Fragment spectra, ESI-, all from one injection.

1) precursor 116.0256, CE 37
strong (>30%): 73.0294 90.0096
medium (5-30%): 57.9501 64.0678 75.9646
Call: Ion formula C6H2N3-; adduct and structure open. A better scan would help confirm this. Much of the strong signal is not assigned to this ion. The spectrum may be mixed. It comes off at 1116 s.

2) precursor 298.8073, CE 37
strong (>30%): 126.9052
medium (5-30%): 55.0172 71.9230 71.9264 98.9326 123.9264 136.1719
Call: Likely inorganic or metal-containing ion. It comes off at 1106 s.

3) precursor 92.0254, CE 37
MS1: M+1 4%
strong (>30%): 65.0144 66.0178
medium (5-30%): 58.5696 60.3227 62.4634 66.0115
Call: C4H2N3-; most likely C4H3N3 as [M-H]-. No structure assigned. Much of the strong signal is not assigned to this ion. It comes off at 1143 s.

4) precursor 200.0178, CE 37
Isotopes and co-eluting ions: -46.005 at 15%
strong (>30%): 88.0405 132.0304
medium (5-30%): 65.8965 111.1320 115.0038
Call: No confident match or formula. It comes off at 1098 s.

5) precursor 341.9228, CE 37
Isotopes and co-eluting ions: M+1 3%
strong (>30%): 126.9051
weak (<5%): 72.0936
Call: Likely inorganic or metal-containing ion. It comes off at 1139 s.

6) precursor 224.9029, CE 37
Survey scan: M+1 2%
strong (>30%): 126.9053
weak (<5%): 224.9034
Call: Likely inorganic or metal-containing ion. It comes off at 1161 s.

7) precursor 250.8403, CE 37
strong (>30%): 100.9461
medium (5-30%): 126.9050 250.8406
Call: Likely inorganic or metal-containing ion. It comes off at 1133 s.

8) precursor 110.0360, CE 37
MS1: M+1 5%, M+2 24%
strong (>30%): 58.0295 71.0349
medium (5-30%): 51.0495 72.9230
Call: Tentative composition C4H4N3O-. Much of the strong signal is not assigned to this ion. It comes off at 1125 s.

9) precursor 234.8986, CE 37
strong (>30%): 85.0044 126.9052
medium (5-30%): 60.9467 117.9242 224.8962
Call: Likely inorganic or metal-containing ion. It comes off at 1180 s.

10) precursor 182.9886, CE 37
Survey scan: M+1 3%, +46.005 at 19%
strong (>30%): 68.9958 [CF3-] 112.9858 [C2F3O2- (loss of CHF3)]
weak (<5%): 68.0504 71.0341 85.9256 127.0746
Call: Tentative composition C3HF6O2-. It comes off at 1095 s.

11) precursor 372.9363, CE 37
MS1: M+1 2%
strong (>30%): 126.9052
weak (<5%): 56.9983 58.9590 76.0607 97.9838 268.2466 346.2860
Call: Likely inorganic or metal-containing ion. It comes off at 1146 s.

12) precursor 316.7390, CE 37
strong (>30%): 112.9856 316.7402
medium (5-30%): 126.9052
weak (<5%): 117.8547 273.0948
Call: Likely inorganic or metal-containing ion. It comes off at 1118 s.

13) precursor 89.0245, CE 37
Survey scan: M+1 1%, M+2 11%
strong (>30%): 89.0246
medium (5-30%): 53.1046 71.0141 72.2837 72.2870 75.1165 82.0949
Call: Tentative composition C3H5O3-. It comes off at 1144 s.

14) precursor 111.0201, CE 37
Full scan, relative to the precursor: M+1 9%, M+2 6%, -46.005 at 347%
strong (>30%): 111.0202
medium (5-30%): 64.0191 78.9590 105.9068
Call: Tentative composition C4H3N2O2-. It comes off at 1095 s.

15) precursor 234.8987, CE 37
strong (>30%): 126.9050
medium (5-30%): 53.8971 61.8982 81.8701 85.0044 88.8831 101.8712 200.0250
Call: Likely inorganic or metal-containing ion. It comes off at 1126 s.

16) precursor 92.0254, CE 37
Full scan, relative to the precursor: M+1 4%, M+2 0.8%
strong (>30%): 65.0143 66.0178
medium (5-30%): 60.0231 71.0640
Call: C4H2N3-; most likely C4H3N3 as [M-H]-. No structure assigned. Much of the strong signal is not assigned to this ion. It comes off at 1180 s.

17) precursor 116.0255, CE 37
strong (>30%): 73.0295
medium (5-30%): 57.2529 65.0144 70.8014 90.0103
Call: Tentative composition C6H2N3-. Much of the strong signal is not assigned to this ion. The spectrum may be mixed. It comes off at 1132 s.

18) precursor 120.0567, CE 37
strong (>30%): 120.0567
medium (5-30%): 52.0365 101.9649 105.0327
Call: C6H6N3-; most likely C6H7N3 as [M-H]-. No structure assigned. It comes off at 1175 s.

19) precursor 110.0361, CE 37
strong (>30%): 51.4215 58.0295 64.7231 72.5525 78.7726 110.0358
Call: Tentative composition C4H4N3O-. Another ion of the same compound would help confirm this. Much of the strong signal is not assigned to this ion. It comes off at 1176 s.

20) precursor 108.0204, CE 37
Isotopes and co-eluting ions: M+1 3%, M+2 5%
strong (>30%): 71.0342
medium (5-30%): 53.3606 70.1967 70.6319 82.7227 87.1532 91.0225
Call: Ion formula C4H2N3O-; adduct and structure open. A better scan would help confirm this. Much of the strong signal is not assigned to this ion. It comes off at 1100 s.

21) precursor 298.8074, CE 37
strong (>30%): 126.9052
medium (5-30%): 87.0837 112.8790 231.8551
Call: Likely inorganic or metal-containing ion. It comes off at 1173 s.

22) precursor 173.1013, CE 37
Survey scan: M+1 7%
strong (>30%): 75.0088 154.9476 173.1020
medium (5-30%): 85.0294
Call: C8H14NO3-; most likely C8H15NO3 as [M-H]-. No structure assigned. What was isolated is the M+1 isotope of that ion. It comes off at 1131 s.

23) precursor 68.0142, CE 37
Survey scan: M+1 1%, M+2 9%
strong (>30%): 50.0034 [C3N- (loss of H2O)] 68.0143 [C3H2NO- (precursor)]
weak (<5%): 56.9026 64.6706 65.9983
Call: C3H2NO-; most likely C3H3NO as [M-H]-. No structure assigned. It comes off at 1138 s.

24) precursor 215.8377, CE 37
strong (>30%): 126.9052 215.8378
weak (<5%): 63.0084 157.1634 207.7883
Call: Likely inorganic or metal-containing ion. It comes off at 1163 s.

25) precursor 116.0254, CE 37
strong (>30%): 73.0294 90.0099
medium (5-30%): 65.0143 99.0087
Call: Ion formula C6H2N3-; adduct and structure open. A better scan would help confirm this. Much of the strong signal is not assigned to this ion. The spectrum may be mixed. It comes off at 1176 s.

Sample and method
Organism or sample type: Mus musculus
Instrument: Thermo Q Exactive Plus Orbitrap
Genotype: GLS2 knockout
Material: primary hepatocytes
Time: 60 min after glutamine
Treatment: 5 mM glutamine resupply after glutamine-free medium
Sample: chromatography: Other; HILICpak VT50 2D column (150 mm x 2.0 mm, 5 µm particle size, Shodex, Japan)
Project: GLS2KO vs WT mouse hepatocytes
